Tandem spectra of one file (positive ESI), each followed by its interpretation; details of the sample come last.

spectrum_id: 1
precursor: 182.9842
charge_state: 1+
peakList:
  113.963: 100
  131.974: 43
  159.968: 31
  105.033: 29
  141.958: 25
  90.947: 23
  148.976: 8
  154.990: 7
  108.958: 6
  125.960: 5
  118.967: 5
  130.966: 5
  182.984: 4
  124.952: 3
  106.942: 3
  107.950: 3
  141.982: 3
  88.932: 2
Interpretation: Probably not a sample metabolite as such: iron adduct ion, FeC5H7N2O2+. Retention 10.0 min.

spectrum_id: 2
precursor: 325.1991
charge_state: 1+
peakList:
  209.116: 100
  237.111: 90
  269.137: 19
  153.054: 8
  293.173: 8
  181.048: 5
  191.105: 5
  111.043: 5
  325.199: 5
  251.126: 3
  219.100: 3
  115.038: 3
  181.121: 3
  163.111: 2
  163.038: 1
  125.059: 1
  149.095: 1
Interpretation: Ion C18H29O5+, likely [M+H]+ of C18H28O5; structure open. Retention 10.1 min.
Annotated peaks: 111.043 C6H7O2+; 153.054 C8H9O3+; 181.048 C9H9O4+; 191.105 C12H15O2+; 209.116 C12H17O3+; 237.111 C13H17O4+ loss of C5H12O; 269.137 C14H21O5+ loss of C4H8; 293.173 C17H25O4+ loss of CH4O; 325.199 C18H29O5+ precursor

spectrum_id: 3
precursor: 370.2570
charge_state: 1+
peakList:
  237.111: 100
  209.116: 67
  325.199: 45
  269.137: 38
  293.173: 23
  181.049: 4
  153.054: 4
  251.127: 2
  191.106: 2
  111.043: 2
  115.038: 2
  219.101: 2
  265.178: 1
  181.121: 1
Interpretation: Ion formula probably C20H36NO5+. Retention 10.1 min.
Annotated peaks: 209.116 C12H17O3+; 269.137 C14H21O5+; 293.173 C17H25O4+ loss of C3H11NO; 325.199 C18H29O5+ loss of C2H7N

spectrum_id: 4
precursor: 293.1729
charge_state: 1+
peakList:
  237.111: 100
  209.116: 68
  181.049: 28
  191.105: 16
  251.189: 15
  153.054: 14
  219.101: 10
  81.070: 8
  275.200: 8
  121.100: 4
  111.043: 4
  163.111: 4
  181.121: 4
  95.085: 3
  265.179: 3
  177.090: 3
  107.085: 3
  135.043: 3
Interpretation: Ion C17H25O4+, likely [M+H]+ of C17H24O4; structure open. Retention 10.1 min.
Annotated peaks: 81.070 C6H9+; 111.043 C6H7O2+; 121.100 C9H13+; 153.054 C8H9O3+; 181.049 C9H9O4+; 191.105 C12H15O2+; 209.116 C12H17O3+ loss of C5H8O; 219.101 C13H15O3+ loss of C4H10O; 237.111 C13H17O4+ loss of C4H8

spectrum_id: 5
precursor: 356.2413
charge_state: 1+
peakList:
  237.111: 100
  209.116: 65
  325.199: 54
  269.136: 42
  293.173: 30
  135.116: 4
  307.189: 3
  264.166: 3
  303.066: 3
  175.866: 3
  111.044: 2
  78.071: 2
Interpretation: Ion formula probably C19H34NO5+. This scan alone may not settle the call. Retention 10.1 min.
Annotated peaks: 209.116 C12H17O3+; 293.173 C17H25O4+ loss of C2H9NO; 325.199 C18H29O5+ loss of CH5N

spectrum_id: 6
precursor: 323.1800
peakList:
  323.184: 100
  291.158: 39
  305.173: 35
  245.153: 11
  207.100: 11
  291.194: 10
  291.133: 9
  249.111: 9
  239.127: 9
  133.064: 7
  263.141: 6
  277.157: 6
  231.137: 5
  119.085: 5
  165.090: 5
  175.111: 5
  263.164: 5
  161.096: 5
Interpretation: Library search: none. No formula scored well. Low-mass fragments fit 119.085 C9H11+. Retention 10.1 min.

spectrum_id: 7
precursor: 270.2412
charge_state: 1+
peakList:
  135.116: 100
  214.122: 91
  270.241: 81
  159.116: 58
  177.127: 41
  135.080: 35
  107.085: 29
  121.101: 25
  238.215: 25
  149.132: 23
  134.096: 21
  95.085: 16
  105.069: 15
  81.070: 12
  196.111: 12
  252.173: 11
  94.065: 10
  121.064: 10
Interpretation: Ion C16H32NO2+, likely [M+H]+ of C16H31NO2; structure open. This scan alone may not settle the call. Retention 10.1 min.
Annotated peaks: 81.070 C6H9+; 94.065 C6H8N+; 95.085 C7H11+; 105.069 C8H9+; 107.085 C8H11+; 121.064 C8H9O+; 121.101 C9H13+; 134.096 C9H12N+; 135.080 C9H11O+; 135.116 C10H15+; 238.215 C15H28NO+ loss of CH4O; 270.241 C16H32NO2+ precursor

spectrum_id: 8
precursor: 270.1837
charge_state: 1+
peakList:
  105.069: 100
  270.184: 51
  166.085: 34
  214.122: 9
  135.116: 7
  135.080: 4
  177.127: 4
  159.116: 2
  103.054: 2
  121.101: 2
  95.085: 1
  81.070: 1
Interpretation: Ion formula probably C18H24NO+. Retention 10.2 min.
Annotated peaks: 105.069 C8H9+; 135.080 C9H11O+; 135.116 C10H15+; 177.127 C12H17O+ loss of C6H7N; 214.122 C14H16NO+ loss of C4H8; 270.184 C18H24NO+ precursor

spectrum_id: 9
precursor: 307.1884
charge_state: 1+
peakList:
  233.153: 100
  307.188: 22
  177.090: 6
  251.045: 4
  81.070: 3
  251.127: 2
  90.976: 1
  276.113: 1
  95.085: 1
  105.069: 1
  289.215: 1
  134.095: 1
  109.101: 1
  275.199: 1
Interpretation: Ion formula probably C18H27O4+. Retention 10.2 min.
Annotated peaks: 177.090 C11H13O2+; 233.153 C15H21O2+ loss of C3H6O2; 307.188 C18H27O4+ precursor
Ranked candidates for C18H26O4 [M+H]+: methyl 3-(3,5-ditert-butyl-4-hydroxyphenyl)-3-oxopropanoate, COC(=O)CC(=O)c1cc(C(C)(C)C)c(O)c(C(C)(C)C)c1 (0.10); something else (0.90)

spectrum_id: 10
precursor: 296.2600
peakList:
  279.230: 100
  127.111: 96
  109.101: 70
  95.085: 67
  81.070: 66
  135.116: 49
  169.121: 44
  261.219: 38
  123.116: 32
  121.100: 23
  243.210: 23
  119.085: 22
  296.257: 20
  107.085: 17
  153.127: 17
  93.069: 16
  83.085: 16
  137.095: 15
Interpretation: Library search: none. No formula scored well. Low-mass fragments fit 95.085 C7H11+, 93.069 C7H9+, 83.085 C6H11+, 81.070 C6H9+. Retention 10.2 min.

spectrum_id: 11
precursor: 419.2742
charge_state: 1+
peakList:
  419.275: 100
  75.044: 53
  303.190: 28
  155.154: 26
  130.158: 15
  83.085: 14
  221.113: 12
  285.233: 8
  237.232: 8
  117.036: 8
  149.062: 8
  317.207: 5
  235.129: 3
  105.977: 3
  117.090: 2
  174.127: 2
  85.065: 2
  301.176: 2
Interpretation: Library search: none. Tentative formulas, best first: C21H43N2O2S2+, score 0.13. Low-mass fragments fit 155.154 C9H19N2+, 130.158 C8H20N+, 83.085 C6H11+, 75.044 C3H7O2+. Retention 10.2 min.

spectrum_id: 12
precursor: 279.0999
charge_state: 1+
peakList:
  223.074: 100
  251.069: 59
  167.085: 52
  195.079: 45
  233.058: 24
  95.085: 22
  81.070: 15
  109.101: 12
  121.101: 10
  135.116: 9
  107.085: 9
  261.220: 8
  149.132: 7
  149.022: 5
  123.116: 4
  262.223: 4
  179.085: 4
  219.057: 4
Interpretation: Ion C18H15O3+, likely [M+H]+ of C18H14O3; structure open. Retention 10.2 min.
Annotated peaks: 81.070 C6H9+; 149.022 C8H5O3+; 167.085 C13H11+; 195.079 C14H11O+ loss of C4H4O2; 223.074 C15H11O2+ loss of C3H4O; 233.058 C16H9O2+ loss of C2H6O; 251.069 C16H11O3+ loss of C2H4
Ranked candidates: 2-ethoxy-3-phenylnaphthalene-1,4-dione, CCOC1=C(c2ccccc2)C(=O)c2ccccc2C1=O as [M+H]+ (0.49); 2-ethoxy-6-phenylnaphthalene-1,4-dione, CCOC1=CC(=O)c2cc(-c3ccccc3)ccc2C1=O as [M+H]+ (0.07); ethyl 2-[3-(2-hydroxyphenyl)prop-2-enoyl]benzoate, CCOC(=O)c1ccccc1C(=O)C=Cc1ccccc1O as [M+H-H2O]+ (0.04); CCOC1=C(c2ccccc2)C(=O)C(=O)c2ccccc21 as [M+H]+ (in silico) (0.03); something else (0.37)

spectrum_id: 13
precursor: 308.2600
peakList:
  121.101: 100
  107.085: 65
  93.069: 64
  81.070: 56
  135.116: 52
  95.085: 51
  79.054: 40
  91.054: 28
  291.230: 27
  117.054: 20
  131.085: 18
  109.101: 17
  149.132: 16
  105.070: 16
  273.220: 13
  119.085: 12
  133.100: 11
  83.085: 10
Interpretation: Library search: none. No formula scored well. Low-mass fragments fit 107.085 C8H11+, 105.070 C8H9+, 95.085 C7H11+, 93.069 C7H9+, 91.054 C7H7+, 83.085 C6H11+, 81.070 C6H9+, 79.054 C6H7+. Retention 10.3 min.

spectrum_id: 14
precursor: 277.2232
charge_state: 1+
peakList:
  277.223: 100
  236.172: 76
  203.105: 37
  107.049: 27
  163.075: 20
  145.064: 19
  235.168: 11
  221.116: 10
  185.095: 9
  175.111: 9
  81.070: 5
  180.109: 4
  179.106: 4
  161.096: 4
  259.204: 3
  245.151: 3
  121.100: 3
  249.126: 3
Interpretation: Ion formula C15H30N2NaO+; adduct and structure open. Another ion of the same compound would help confirm this. Retention 10.3 min.

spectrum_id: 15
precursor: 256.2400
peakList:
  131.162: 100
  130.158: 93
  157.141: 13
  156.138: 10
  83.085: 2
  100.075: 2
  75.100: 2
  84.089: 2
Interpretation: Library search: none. No formula scored well. Retention 10.3 min.

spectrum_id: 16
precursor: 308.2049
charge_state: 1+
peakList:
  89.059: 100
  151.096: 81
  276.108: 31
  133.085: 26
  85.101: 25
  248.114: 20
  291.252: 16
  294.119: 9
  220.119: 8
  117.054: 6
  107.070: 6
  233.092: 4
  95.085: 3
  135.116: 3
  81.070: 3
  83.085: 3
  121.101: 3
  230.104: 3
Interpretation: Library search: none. No formula scored well. Low-mass fragments fit 151.096 C6H15O4+, 133.085 C6H13O3+, 117.054 C5H9O3+, 107.070 C4H11O3+, 89.059 C4H9O2+, 85.101 C6H13+. Retention 10.3 min.

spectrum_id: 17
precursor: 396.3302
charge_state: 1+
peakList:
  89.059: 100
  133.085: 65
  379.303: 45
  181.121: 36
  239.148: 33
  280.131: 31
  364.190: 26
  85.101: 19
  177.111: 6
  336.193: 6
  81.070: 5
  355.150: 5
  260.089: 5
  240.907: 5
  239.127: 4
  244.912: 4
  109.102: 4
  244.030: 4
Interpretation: [M+NH4]+ of C20H42O6; a weak lead is 2-[2-[2-[2-(2-decoxyethoxy)ethoxy]ethoxy]ethoxy]ethanol, CCCCCCCCCCOCCOCCOCCOCCOCCO or something close to it. Retention 10.3 min.
Annotated peaks: 81.070 C6H9+; 85.101 C6H13+; 89.059 C4H9O2+; 133.085 C6H13O3+; 177.111 C8H17O4+; 181.121 C11H17O2+; 239.148 C10H23O6+; 379.303 C20H43O6+ loss of NH3
Ranked candidates for C20H42O6 [M+NH4]+: 2-[2-[2-[2-(2-decoxyethoxy)ethoxy]ethoxy]ethoxy]ethanol, CCCCCCCCCCOCCOCCOCCOCCOCCO (0.53); CCCCC(C)CCCCOCCOCCOCCOCCOCCO (0.06); CCCCCC(CCC)COCCOCCOCCOCCOCCO (0.04); something else (0.37)

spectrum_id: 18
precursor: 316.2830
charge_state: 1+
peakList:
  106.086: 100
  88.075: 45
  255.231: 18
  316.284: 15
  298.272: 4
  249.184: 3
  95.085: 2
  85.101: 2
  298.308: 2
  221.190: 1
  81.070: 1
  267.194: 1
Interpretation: [M+H]+ of C18H37NO3; probably N,N-bis(2-hydroxyethyl)tetradecanamide, CCCCCCCCCCCCCC(=O)N(CCO)CCO or a near isomer. Retention 10.3 min.
Annotated peaks: 88.075 C4H10NO+; 106.086 C4H12NO2+; 255.231 C16H31O2+ loss of C2H7NO; 316.284 C18H38NO3+ precursor
Ranked candidates for C18H37NO3 [M+H]+: N,N-bis(2-hydroxyethyl)tetradecanamide, CCCCCCCCCCCCCC(=O)N(CCO)CCO (0.73); something else (0.27)

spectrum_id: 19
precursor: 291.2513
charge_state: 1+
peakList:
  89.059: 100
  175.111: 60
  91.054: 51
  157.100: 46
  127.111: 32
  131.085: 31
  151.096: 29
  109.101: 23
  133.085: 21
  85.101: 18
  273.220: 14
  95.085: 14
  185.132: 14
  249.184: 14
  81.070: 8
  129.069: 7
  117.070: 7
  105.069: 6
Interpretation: Ion C16H35O4+, likely [M+H]+ of C16H34O4; structure open. This scan alone may not settle the call. Retention 10.4 min.
Annotated peaks: 81.070 C6H9+; 85.101 C6H13+; 91.054 C7H7+; 95.085 C7H11+; 105.069 C8H9+; 109.101 C8H13+; 127.111 C8H15O+; 151.096 C6H15O4+
Ranked candidates for C16H34O4 [M+H]+: 2-[2-(2-decoxyethoxy)ethoxy]ethanol, CCCCCCCCCCOCCOCCOCCO (0.30); 2-[2-[2-(8-methylnonoxy)ethoxy]ethoxy]ethanol, CC(C)CCCCCCCOCCOCCOCCO (0.13); 2-[2-[2-(7-methylnonoxy)ethoxy]ethoxy]ethanol, CCC(C)CCCCCCOCCOCCOCCO (0.05); 2-[2-[2-(3-methylnonoxy)ethoxy]ethoxy]ethanol, CCCCCCC(C)CCOCCOCCOCCO (0.04); something else (0.48)

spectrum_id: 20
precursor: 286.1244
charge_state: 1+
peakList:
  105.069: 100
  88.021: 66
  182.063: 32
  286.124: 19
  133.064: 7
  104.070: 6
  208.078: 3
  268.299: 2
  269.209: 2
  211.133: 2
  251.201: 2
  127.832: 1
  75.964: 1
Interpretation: Ion C17H20NOS+, likely [M+H]+ of C17H19NOS; structure open. Retention 10.4 min.
Annotated peaks: 88.021 C3H6NS+; 105.069 C8H9+; 133.064 C9H9O+; 182.063 C9H12NOS+; 286.124 C17H20NOS+ precursor
Ranked candidates for C17H19NOS [M+H]+: CC(c1ccccc1)c1ccc(OC(=S)N(C)C)cc1 (in silico) (0.10); something else (0.90)

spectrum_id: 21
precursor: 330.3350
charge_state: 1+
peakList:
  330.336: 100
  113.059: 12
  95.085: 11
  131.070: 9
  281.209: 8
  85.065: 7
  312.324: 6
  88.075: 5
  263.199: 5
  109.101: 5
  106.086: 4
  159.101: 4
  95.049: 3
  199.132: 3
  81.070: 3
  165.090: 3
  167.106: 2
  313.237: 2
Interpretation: Ion formula C20H44NO2+; adduct and structure open. Retention 10.4 min.

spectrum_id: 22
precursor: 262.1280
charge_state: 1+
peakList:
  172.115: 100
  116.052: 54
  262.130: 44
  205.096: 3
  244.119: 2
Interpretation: Ion formula probably C12H24NOS2+. Retention 10.4 min.
Annotated peaks: 116.052 C5H10NS+; 172.115 C9H18NS+ loss of C3H6OS; 262.130 C12H24NOS2+ precursor
Ranked candidates for C12H23NOS2 [M+H]+: CCCCN(CCCC)C(=S)SCC(C)=O (in silico) (0.11); something else (0.89)

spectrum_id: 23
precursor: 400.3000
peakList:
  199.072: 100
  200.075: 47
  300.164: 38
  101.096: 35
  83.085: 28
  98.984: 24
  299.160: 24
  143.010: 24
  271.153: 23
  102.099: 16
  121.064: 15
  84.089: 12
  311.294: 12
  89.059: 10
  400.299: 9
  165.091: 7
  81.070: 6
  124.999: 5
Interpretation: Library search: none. No formula scored well. Low-mass fragments fit 165.091 C10H13O2+, 121.064 C8H9O+, 101.096 C6H13O+, 89.059 C4H9O2+, 83.085 C6H11+, 81.070 C6H9+. Retention 10.4 min.

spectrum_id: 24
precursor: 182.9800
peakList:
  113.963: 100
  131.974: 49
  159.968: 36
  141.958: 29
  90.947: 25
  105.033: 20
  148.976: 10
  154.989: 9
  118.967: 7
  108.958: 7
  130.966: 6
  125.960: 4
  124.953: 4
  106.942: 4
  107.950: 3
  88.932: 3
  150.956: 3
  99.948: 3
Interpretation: Likely inorganic or metal-containing ion. Retention 10.4 min.

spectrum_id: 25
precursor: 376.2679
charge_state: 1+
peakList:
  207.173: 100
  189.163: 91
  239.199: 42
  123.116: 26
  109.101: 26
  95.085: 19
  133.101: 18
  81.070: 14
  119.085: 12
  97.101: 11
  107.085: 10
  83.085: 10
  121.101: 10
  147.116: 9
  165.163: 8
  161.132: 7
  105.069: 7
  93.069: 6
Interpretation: Ion C19H38NO6+, likely [M+NH4]+ of C19H34O6; structure open. Likely class: Fatty Acyls. Retention 10.4 min.
Annotated peaks: 81.070 C6H9+; 83.085 C6H11+; 93.069 C7H9+; 95.085 C7H11+; 97.101 C7H13+; 105.069 C8H9+; 107.085 C8H11+; 109.101 C8H13+; 119.085 C9H11+; 121.101 C9H13+; 123.116 C9H15+; 133.101 C10H13+; 147.116 C11H15+; 161.132 C12H17+; 165.163 C12H21+; 189.163 C14H21+; 239.199 C15H27O2+

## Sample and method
Source given for the study: environmental samples
Acquired on: Q Exactive
Sample metadata: method: C18 reverse phase, positive mode, Q Exactive; setting: Amazon rain-forest soil; extract: solid phase extraction (PPL), methanol; material: soil dissolved organic matter
Study: Soil DOM
